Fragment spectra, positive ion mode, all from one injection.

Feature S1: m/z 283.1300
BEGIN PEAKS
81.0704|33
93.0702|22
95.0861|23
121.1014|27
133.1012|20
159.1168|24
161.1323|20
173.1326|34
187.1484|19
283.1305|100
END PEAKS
Tentative composition C16H20NaO3+. Another ion of the same compound would help confirm this. It comes off at 274 s.
Peak formulas, by exact mass: 81.0704 = C6H9+ | 93.0702 = C7H9+ | 95.0861 = C7H11+ | 121.1014 = C9H13+ | 133.1012 = C10H13+ | 159.1168 = C12H15+ | 161.1323 = C12H17+ | 173.1326 = C13H17+ | 187.1484 = C14H19+ | 283.1305 = C16H20NaO3+ precursor

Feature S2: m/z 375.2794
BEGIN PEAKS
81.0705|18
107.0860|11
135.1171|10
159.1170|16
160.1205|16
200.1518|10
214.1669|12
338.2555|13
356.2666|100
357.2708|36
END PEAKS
Small ions: 159.1170 C12H15+, 135.1171 C10H15+, 107.0860 C8H11+, 81.0705 C6H9+. It comes off at 263 s.

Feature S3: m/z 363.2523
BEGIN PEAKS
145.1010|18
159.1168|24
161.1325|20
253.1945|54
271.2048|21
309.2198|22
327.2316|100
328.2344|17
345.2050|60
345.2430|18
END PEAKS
Likely formula C22H34O4 ([M+H]+, ion C22H35O4+). Likely class: Steroids and steroid derivatives. It comes off at 241 s.
Peak formulas, by exact mass: 145.1010 = C11H13+ | 159.1168 = C12H15+ | 161.1325 = C12H17+ | 253.1945 = C19H25+ | 327.2316 = C22H31O2+ | 345.2430 = C22H33O3+

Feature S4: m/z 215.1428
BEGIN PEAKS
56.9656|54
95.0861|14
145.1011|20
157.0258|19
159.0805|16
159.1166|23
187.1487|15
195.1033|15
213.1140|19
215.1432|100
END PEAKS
Composition C15H19O+; not identified further. It comes off at 257 s.
Peak formulas, by exact mass: 95.0861 = C7H11+ | 145.1011 = C11H13+ | 159.0805 = C11H11O+ | 159.1166 = C12H15+ | 187.1487 = C14H19+ | 215.1432 = C15H19O+ precursor
Structure candidates for C15H20O2 [M+H-H2O]+, most likely first: C=C1C(=O)OC2CC3(C)CCCC(=C)C3CC12 26% | Frullanolide, C=C1C(=O)OC2C3=C(C)CCCC3(C)CCC12 5% | not listed 69%

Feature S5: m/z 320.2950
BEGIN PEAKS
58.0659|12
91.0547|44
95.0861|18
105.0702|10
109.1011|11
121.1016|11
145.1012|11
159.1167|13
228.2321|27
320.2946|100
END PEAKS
Tentative composition C21H38NO+. It comes off at 267 s.
Peak formulas, by exact mass: 58.0659 = C3H8N+ | 91.0547 = C7H7+ | 95.0861 = C7H11+ | 105.0702 = C8H9+ | 109.1011 = C8H13+ | 121.1016 = C9H13+ | 145.1012 = C11H13+ | 159.1167 = C12H15+ | 228.2321 = C14H30NO+ | 320.2946 = C21H38NO+ precursor
Structure candidates, most likely first: benzyl-(2-hydroxydodecyl)-dimethylazanium, CCCCCCCCCCC(O)C[N+](C)(C)Cc1ccccc1 as [M]+ 29% | N-propan-2-yloctadeca-9,12,15-trienamide, CCC=CCC=CCC=CCCCCCCCC(=O)NC(C)C as [M+H]+ 10% | not listed 61%

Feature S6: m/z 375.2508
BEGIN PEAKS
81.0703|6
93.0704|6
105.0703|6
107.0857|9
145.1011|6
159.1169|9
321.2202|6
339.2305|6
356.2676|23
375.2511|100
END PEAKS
Precursor loses 2 H2O to 339.2305, 3 H2O to 321.2202. Small ions: 159.1169 C12H15+, 145.1011 C11H13+, 107.0857 C8H11+, 105.0703 C8H9+, 93.0704 C7H9+, 81.0703 C6H9+. It comes off at 249 s.

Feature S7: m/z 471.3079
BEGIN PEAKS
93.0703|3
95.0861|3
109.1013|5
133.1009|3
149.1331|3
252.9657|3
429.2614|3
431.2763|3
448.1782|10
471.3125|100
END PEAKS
Precursor loses C3H6 to 429.2614. Small ions: 149.1331 C11H17+, 133.1009 C10H13+, 109.1013 C8H13+, 95.0861 C7H11+, 93.0703 C7H9+. It comes off at 261 s.

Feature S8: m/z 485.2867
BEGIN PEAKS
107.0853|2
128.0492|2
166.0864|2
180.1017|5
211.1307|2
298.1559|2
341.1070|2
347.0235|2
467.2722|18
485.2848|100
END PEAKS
Small ions: 128.0492 C9H6N+, 107.0853 C8H11+. It comes off at 256 s.

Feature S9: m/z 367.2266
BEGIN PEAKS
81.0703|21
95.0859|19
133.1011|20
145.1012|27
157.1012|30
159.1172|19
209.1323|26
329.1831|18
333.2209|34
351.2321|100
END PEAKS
Tentative composition C24H31O3+. It comes off at 246 s.
Peak formulas, by exact mass: 81.0703 = C6H9+ | 95.0859 = C7H11+ | 133.1011 = C10H13+ | 145.1012 = C11H13+ | 157.1012 = C12H13+ | 159.1172 = C12H15+ | 209.1323 = C16H17+

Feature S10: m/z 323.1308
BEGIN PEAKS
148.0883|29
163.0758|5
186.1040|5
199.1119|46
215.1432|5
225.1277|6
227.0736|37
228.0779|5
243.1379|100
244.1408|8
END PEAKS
Formula candidates: C17H23O4S+ 0.85. Assuming C17H23O4S+: fragment formulas: 243.1379 C16H19O2+, 227.0736 C11H15O3S+, 225.1277 C16H17O+, 215.1432 C15H19O+, 199.1119 C14H15O+, 163.0758 C10H11O2+. It comes off at 265 s.

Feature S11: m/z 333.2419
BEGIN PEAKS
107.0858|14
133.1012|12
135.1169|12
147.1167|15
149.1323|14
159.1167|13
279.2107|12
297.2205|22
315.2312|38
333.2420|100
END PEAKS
[M+H]+ of C21H32O3; a weak lead is Alfaxalone, CC(=O)C1CCC2C3CCC4CC(O)CCC4(C)C3C(=O)CC12C or something close to it. Likely class: Steroids and steroid derivatives. It comes off at 240 s.
Peak formulas, by exact mass: 107.0858 = C8H11+ | 133.1012 = C10H13+ | 135.1169 = C10H15+ | 147.1167 = C11H15+ | 149.1323 = C11H17+ | 159.1167 = C12H15+ | 279.2107 = C21H27+ | 315.2312 = C21H31O2+ | 333.2420 = C21H33O3+ precursor
Structure candidates for C21H32O3 [M+H]+, most likely first: Alfaxalone, CC(=O)C1CCC2C3CCC4CC(O)CCC4(C)C3C(=O)CC12C 29% | CC(=O)C1CCC2C3CCC4CC(O)CCC4(C)C3C3OC3C12C 7% | CC(=O)C1CCC2C3CCC4CC(O)CCC4(C)C34OC4CC12C 5% | CC1OC2C(=O)C3C(CCC4CC(O)CCC43C)C3CCC1C23C 5% | CC(=O)C1CCC2C3CCC4CCC(O)CC4(C)C3C(=O)CC12C 5% | not listed 49%

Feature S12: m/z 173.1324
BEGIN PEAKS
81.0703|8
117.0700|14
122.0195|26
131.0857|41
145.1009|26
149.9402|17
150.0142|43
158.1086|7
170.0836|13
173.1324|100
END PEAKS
Composition C13H17+; not identified further. It comes off at 245 s.

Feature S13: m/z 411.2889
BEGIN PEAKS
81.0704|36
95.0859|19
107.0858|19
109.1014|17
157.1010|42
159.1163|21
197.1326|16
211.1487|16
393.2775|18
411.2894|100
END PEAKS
Likely formula C27H42O5 ([M+H-2H2O]+, ion C27H39O3+). It comes off at 240 s.
Peak formulas, by exact mass: 81.0704 = C6H9+ | 95.0859 = C7H11+ | 107.0858 = C8H11+ | 109.1014 = C8H13+ | 157.1010 = C12H13+ | 159.1163 = C12H15+ | 197.1326 = C15H17+ | 211.1487 = C16H19+ | 411.2894 = C27H39O3+ precursor

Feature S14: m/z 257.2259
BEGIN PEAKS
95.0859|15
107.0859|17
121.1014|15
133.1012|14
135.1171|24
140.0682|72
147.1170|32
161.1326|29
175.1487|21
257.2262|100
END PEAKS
Composition C19H29+; not identified further. It comes off at 244 s.
Peak formulas, by exact mass: 95.0859 = C7H11+ | 107.0859 = C8H11+ | 121.1014 = C9H13+ | 133.1012 = C10H13+ | 135.1171 = C10H15+ | 147.1170 = C11H15+ | 161.1326 = C12H17+ | 175.1487 = C13H19+ | 257.2262 = C19H29+ precursor
Structure candidates, most likely first: Androstane-3,17-diol, CC12CCC3C(CCC4CC(O)CCC43C)C1CCC2O as [M+H-2H2O]+ 30% | Androstenol, CC12C=CCC1C1CCC3CC(O)CCC3(C)C1CC2 as [M+H-H2O]+ 11% | CC12CCCC=C1CCC1C2CCC2(C)C(O)CCC12 as [M+H-H2O]+ 9% | CC12CCCCC1=CCC1C2=CCC2(C)CCCC12 as [M+H]+ 4% | not listed 46%

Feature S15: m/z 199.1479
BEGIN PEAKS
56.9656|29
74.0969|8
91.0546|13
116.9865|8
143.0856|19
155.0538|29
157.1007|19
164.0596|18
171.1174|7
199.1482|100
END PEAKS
Composition C15H19+; not identified further. This scan alone may not settle the call. It comes off at 243 s.

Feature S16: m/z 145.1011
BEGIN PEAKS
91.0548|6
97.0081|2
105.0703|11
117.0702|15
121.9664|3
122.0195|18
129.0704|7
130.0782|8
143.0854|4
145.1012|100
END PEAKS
Composition C11H13+; not identified further. It comes off at 272 s.
Peak formulas, by exact mass: 91.0548 = C7H7+ | 105.0703 = C8H9+ | 117.0702 = C9H9+ | 129.0704 = C10H9+ | 130.0782 = C10H10+• | 145.1012 = C11H13+ precursor
Structure candidates for C11H14O [M+H-H2O]+, most likely first: 4-methyl-1,2,3,4-tetrahydronaphthalen-1-ol, CC1CCC(O)c2ccccc21 4% | 1-methyl-3,4-dihydro-2H-naphthalen-1-ol, CC1(O)CCCc2ccccc21 4% | 2,2-dimethyl-1,3-dihydroinden-1-ol, CC1(C)Cc2ccccc2C1O 3% | not listed 89%

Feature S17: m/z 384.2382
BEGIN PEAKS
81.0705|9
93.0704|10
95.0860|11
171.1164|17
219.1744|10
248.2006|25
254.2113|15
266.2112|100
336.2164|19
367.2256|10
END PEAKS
Tentative composition C20H34NO6+. It comes off at 254 s.
Peak formulas, by exact mass: 81.0705 = C6H9+ | 93.0704 = C7H9+ | 95.0860 = C7H11+ | 171.1164 = C13H15+ | 219.1744 = C15H23O+ | 248.2006 = C16H26NO+ | 254.2113 = C15H28NO2+ | 266.2112 = C16H28NO2+ | 336.2164 = C19H30NO4+

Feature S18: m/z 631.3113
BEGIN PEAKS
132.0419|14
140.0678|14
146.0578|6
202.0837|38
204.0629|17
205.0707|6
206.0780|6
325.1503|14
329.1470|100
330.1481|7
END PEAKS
Tentative composition C33H44N4NaO7+. It comes off at 255 s.
Peak formulas, by exact mass: 132.0419 = C6H7NNaO+ | 140.0678 = C5H11NNaO2+ | 146.0578 = C7H9NNaO+ | 202.0837 = C10H13NNaO2+ | 204.0629 = C9H11NNaO3+ | 325.1503 = C14H21N4O5+
Structure candidates for C33H44N4O7 [M+Na]+, most likely first: CCC1=C(C)C(Cc2[nH]c(Cc3[nH]c(CC4NC(=O)C(C)=C4CCO)c(C)c3CCC(=O)O)c(CCC(=O)O)c2C)NC1=O 25% | not listed 75%

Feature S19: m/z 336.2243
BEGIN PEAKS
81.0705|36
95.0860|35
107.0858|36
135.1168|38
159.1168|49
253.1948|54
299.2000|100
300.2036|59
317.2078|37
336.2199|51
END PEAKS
Likely formula C20H30O4 ([M+H]+, ion C20H31O4+). What was isolated is the M+1 isotope of that ion. It comes off at 260 s.

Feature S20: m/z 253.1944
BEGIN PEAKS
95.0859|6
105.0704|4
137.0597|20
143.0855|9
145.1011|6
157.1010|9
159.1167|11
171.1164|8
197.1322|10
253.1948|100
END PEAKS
Tentative composition C19H25+. It comes off at 241 s.
Peak formulas, by exact mass: 95.0859 = C7H11+ | 105.0704 = C8H9+ | 143.0855 = C11H11+ | 145.1011 = C11H13+ | 157.1010 = C12H13+ | 159.1167 = C12H15+ | 171.1164 = C13H15+ | 197.1322 = C15H17+ | 253.1948 = C19H25+ precursor
Structure candidates, most likely first: Dehydroepiandrosterone, CC12CCC3C(CC=C4CC(O)CCC43C)C1CCC2=O as [M+H-2H2O]+ 7% | CC12CCC(O)CC1=CCC1C2CCC23CC2=CCC13 as [M+H-H2O]+ 5% | CC12C=CCC1C1C(O)C=C3CC(O)CCC3(C)C1CC2 as [M+H-2H2O]+ (in silico) 3% | not listed 85%

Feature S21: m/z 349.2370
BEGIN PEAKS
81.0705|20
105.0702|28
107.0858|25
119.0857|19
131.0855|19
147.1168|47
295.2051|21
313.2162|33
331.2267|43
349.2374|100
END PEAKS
[M+H]+ of C21H32O4; a weak lead is Alfadolone, CC12CC(=O)C3C(CCC4CC(O)CCC43C)C1CCC2C(=O)CO or something close to it. It comes off at 255 s.
Peak formulas, by exact mass: 81.0705 = C6H9+ | 105.0702 = C8H9+ | 107.0858 = C8H11+ | 119.0857 = C9H11+ | 131.0855 = C10H11+ | 147.1168 = C11H15+ | 295.2051 = C21H27O+ | 313.2162 = C21H29O2+ | 331.2267 = C21H31O3+ | 349.2374 = C21H33O4+ precursor
Structure candidates for C21H32O4 [M+H]+, most likely first: Alfadolone, CC12CC(=O)C3C(CCC4CC(O)CCC43C)C1CCC2C(=O)CO 23% | CC(=O)C1(O)CCC2C3CCC4CC(O)CCC4(C)C3C(=O)CC21C 20% | CC(=O)C1CCC2C3CCC4CC(O)C(O)CC4(C)C3C(=O)CC12C 7% | not listed 50%

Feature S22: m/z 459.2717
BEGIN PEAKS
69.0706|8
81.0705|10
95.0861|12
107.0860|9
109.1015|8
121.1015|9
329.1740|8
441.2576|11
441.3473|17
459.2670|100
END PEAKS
Small ions: 121.1015 C9H13+, 109.1015 C8H13+, 107.0860 C8H11+, 95.0861 C7H11+, 81.0705 C6H9+. It comes off at 258 s.

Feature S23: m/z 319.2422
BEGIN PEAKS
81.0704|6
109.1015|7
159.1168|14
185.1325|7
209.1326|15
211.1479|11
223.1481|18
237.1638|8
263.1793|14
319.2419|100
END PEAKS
Tentative composition C24H31+. It comes off at 270 s.
Peak formulas, by exact mass: 81.0704 = C6H9+ | 109.1015 = C8H13+ | 159.1168 = C12H15+ | 185.1325 = C14H17+ | 209.1326 = C16H17+ | 211.1479 = C16H19+ | 223.1481 = C17H19+ | 237.1638 = C18H21+ | 263.1793 = C20H23+ | 319.2419 = C24H31+ precursor

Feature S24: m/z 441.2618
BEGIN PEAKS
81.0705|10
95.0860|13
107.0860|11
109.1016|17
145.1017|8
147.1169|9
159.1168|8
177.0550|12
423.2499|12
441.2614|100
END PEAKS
Tentative composition C25H38NaO5+. This scan alone may not settle the call. It comes off at 265 s.
Peak formulas, by exact mass: 81.0705 = C6H9+ | 95.0860 = C7H11+ | 107.0860 = C8H11+ | 109.1016 = C8H13+ | 145.1017 = C11H13+ | 147.1169 = C11H15+ | 159.1168 = C12H15+ | 177.0550 = C10H9O3+ | 423.2499 = C25H36NaO4+ | 441.2614 = C25H38NaO5+ precursor

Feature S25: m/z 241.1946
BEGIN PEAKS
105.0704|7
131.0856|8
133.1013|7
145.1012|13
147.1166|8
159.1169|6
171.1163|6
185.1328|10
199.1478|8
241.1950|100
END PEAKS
Likely formula C18H28O2 ([M+H-2H2O]+, ion C18H25+). It comes off at 271 s.
Peak formulas, by exact mass: 105.0704 = C8H9+ | 131.0856 = C10H11+ | 133.1013 = C10H13+ | 145.1012 = C11H13+ | 147.1166 = C11H15+ | 159.1169 = C12H15+ | 171.1163 = C13H15+ | 185.1328 = C14H17+ | 199.1478 = C15H19+ | 241.1950 = C18H25+ precursor
Structure candidates, most likely first: 19 norandrosterone, CC12CCC3C4CCC(O)CC4CCC3C1CCC2=O as [M+H-2H2O]+ 21% | CC1=C2CCC3C4=C(CCC3C2CC1)CC(O)CC4 as [M+H-H2O]+ 8% | CC12CCC3C4=C(CCCC4)CCC3C1CCC2=O as [M+H-H2O]+ 3% | not listed 68%

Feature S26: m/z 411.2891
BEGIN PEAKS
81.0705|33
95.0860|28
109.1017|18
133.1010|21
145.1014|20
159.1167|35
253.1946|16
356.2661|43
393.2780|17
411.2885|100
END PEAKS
Composition C27H39O3+; not identified further. It comes off at 271 s.
Peak formulas, by exact mass: 81.0705 = C6H9+ | 95.0860 = C7H11+ | 109.1017 = C8H13+ | 133.1010 = C10H13+ | 145.1014 = C11H13+ | 159.1167 = C12H15+ | 253.1946 = C19H25+ | 393.2780 = C27H37O2+ | 411.2885 = C27H39O3+ precursor

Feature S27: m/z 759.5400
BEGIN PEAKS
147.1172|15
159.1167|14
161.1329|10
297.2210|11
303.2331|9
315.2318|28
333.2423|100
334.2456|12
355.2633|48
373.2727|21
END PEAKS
Small ions: 161.1329 C12H17+, 159.1167 C12H15+, 147.1172 C11H15+. It comes off at 272 s.

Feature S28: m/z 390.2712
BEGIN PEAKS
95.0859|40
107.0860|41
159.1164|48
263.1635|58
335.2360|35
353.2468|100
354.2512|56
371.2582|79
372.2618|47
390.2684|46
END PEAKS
Tentative composition C24H37O4+. What was isolated is the M+1 isotope of that ion. It comes off at 242 s.

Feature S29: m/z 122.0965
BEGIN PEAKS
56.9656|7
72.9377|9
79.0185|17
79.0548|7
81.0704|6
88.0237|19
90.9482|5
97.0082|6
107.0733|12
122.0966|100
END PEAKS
Composition C8H12N+; not identified further. It comes off at 245 s.

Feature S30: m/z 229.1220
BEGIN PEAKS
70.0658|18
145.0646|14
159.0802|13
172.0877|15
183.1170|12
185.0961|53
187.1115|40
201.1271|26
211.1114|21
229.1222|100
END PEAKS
Precursor loses H2O to 211.1114, CO to 201.1271, C2H2O to 187.1115, CH2O2 to 183.1170. Small ions: 159.0802 C11H11O+, 70.0658 C4H8N+. It comes off at 239 s.

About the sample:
Organism or sample type: Rattus norvegicus
Instrument: Q Exactive
Preparation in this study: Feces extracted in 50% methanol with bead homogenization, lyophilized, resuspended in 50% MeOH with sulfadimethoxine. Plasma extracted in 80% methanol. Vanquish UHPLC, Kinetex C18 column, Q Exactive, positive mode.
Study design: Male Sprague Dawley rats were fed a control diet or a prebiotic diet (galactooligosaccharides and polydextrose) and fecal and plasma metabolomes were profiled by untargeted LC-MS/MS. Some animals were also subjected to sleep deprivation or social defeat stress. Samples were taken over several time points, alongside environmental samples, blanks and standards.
This injection: extract: methanol-water methanol-water (1:1); strain: Sprague Dawley; method: C18 reverse phase, positive mode, Q Exactive; sleep: sleep deprivation; treatment: control diet; time: time point 4; latitude and longitude as deposited: 42.06 N, 87.67 W; material: feces
Project: ONR Primary - Stool and Plasma
